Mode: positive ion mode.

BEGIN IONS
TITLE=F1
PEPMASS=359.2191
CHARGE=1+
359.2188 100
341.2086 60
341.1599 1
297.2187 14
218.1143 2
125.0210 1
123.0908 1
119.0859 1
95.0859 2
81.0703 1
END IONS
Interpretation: Likely CC(C)=CCCC(=CCCC(C)=CCCC(=CCO)CO)C(=O)O (C20H32O4, [M+Na]+). RT = 698 s

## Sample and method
Source: Chlorogloeopsis fritschii PCC 6912
Acquired on: Q Exactive HF
Sample: setting: shaking flask culture; extract: solid phase extraction; material: culture supernatant
Title: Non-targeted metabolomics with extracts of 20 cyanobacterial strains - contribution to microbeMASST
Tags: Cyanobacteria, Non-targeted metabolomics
